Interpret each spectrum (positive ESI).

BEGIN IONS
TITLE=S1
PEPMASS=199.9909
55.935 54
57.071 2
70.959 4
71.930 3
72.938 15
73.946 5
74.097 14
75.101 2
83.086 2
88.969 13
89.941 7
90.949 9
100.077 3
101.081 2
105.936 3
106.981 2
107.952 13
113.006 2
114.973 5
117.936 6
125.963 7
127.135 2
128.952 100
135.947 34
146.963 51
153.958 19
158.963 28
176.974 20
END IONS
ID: Reads as inorganic or metal-containing ion. Retention time: 3.9 min.

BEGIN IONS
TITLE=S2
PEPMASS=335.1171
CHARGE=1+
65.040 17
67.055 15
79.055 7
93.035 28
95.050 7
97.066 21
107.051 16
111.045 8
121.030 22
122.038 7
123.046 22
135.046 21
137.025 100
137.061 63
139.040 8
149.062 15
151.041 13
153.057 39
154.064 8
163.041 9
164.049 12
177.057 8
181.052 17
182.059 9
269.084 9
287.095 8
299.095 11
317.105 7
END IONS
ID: Precursor loses 2 H2O to 299.095. Formula candidates: C15H19N4O3S+ (74% of fragment height). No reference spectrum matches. Retention time: 3.9 min.

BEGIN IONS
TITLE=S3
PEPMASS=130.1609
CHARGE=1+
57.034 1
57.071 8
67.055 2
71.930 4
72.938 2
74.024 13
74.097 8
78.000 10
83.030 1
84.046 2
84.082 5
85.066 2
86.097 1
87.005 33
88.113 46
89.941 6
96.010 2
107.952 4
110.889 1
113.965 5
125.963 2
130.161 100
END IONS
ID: Precursor loses C3H6 to 88.113, C4H8 to 74.097. No confident formula. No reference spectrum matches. Retention time: 4.0 min.

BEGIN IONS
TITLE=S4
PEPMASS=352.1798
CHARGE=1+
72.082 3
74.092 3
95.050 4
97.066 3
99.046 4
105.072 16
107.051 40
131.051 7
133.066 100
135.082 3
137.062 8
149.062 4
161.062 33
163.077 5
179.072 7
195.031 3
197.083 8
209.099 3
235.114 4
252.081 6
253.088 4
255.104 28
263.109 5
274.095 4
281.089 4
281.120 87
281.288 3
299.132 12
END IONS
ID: Ion formula probably C15H30NO6S+. A better scan would help confirm this. Retention time: 4.0 min.

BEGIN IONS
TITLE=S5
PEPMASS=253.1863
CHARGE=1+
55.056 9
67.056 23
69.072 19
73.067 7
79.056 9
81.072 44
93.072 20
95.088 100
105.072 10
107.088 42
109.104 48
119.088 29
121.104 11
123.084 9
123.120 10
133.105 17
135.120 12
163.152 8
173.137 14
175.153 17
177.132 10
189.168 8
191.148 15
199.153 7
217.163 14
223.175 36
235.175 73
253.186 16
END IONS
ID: Precursor loses H2O to 235.175, CH2O to 223.175. No confident formula. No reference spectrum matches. Retention time: 4.1 min.

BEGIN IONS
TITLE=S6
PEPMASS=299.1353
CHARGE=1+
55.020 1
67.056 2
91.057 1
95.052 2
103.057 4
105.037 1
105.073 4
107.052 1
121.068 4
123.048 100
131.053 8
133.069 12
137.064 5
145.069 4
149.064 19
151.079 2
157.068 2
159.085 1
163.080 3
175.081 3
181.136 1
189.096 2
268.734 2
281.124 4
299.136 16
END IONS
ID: Formula candidates: C18H17F2N2+ (45% of fragment height). The first would be C18H16F2N2 as [M+H]+. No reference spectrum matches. Retention time: 4.1 min.

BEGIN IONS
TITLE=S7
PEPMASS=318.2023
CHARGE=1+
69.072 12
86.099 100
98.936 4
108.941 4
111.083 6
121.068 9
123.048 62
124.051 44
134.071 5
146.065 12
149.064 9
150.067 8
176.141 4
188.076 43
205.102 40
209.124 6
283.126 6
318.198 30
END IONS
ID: Ion formula probably C14H28N3O5+. A better scan would help confirm this. Some main peaks are unassigned, so the spectrum may be mixed. Retention time: 4.1 min.

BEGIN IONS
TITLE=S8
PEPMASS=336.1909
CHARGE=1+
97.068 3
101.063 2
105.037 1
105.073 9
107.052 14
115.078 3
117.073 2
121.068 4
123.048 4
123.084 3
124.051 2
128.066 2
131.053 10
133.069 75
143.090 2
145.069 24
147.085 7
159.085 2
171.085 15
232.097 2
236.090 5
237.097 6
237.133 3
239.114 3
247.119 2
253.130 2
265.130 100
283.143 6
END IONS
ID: Ion formula probably C17H26N3O4+. A better scan would help confirm this. Some main peaks are unassigned, so the spectrum may be mixed. Retention time: 4.1 min.

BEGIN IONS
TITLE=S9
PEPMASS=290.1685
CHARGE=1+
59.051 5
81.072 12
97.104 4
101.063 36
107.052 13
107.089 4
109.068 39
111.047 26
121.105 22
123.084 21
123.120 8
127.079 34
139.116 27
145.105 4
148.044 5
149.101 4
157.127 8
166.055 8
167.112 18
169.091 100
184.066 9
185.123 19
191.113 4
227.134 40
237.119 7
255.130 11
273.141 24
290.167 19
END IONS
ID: Precursor loses NH3 to 273.141, H2O + NH3 to 255.130. No confident formula. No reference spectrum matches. Retention time: 4.1 min.

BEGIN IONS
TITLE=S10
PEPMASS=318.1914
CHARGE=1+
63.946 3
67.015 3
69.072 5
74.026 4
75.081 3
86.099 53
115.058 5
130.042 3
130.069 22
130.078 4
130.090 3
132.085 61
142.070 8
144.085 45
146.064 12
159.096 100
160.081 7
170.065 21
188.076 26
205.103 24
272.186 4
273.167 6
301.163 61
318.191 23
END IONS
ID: Ion formula probably C15H28NO6+. The call may need more than this one scan. Some main peaks are unassigned, so the spectrum may be mixed. Retention time: 4.2 min.

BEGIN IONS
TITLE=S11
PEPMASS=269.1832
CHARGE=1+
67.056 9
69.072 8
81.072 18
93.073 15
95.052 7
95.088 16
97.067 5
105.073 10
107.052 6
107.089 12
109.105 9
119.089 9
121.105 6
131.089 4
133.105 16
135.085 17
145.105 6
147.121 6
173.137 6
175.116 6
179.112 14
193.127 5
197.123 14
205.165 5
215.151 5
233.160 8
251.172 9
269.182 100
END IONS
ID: Precursor loses H2O to 251.172, 3 H2O to 215.151. No confident formula. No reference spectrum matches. Retention time: 4.2 min.

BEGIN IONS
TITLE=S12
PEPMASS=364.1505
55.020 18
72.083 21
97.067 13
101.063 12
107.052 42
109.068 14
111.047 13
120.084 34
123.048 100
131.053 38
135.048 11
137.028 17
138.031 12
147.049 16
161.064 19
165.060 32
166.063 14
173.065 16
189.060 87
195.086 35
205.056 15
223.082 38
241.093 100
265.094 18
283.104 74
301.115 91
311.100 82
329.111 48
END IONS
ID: No confident formula. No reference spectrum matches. Retention time: 4.2 min.

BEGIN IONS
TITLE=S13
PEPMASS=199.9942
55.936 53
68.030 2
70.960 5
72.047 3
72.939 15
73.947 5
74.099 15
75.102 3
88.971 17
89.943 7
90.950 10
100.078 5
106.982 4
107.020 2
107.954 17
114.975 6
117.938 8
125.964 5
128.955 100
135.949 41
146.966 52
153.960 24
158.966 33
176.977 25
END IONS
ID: Reads as inorganic or metal-containing ion. Retention time: 4.2 min.

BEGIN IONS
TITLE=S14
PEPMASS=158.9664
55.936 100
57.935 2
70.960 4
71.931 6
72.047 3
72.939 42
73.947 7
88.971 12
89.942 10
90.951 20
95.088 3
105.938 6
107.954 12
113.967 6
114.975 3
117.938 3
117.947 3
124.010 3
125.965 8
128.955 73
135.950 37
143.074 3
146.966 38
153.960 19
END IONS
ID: Reads as inorganic or metal-containing ion. Retention time: 4.2 min.

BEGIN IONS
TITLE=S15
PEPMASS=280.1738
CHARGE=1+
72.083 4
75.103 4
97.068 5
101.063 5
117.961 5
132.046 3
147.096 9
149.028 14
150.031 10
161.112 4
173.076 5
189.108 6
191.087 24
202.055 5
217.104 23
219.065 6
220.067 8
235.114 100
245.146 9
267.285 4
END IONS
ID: Ion formula probably C15H23N2O3+. The selected precursor is its M+1 isotope peak. Retention time: 4.4 min.

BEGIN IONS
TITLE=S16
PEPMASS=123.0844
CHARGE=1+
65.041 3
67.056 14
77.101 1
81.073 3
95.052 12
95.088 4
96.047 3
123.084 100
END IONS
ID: Precursor loses CO to 95.088, C2H4 to 95.052, C2H2O to 81.073. No confident formula. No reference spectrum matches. Retention time: 4.6 min.

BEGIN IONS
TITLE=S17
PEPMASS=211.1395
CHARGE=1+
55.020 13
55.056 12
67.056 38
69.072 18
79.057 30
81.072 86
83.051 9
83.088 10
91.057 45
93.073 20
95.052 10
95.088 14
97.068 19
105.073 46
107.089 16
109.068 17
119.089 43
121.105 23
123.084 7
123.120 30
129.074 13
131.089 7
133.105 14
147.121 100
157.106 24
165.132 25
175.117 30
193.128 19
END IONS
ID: Precursor loses H2O to 193.128, 2 H2O to 175.117. No confident formula. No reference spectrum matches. Retention time: 4.7 min.

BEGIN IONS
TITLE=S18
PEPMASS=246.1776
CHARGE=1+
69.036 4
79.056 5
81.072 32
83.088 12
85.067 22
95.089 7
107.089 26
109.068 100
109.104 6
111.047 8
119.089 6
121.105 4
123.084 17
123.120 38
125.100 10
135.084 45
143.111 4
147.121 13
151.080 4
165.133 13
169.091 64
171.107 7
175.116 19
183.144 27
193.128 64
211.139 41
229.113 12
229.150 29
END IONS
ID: Precursor loses NH3 to 229.150, H2O + NH3 to 211.139. No confident formula. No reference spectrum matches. Retention time: 4.8 min.

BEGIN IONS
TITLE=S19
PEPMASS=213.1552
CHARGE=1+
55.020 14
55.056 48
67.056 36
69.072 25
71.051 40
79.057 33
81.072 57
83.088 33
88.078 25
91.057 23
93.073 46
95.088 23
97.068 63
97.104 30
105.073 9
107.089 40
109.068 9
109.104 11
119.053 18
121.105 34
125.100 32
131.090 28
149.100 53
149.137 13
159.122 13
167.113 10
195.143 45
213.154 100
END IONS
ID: Precursor loses H2O to 195.143, C2H6O to 167.113. No confident formula. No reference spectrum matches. Retention time: 4.8 min.

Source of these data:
Species: Mus musculus
Instrument: Q Exactive
Dataset: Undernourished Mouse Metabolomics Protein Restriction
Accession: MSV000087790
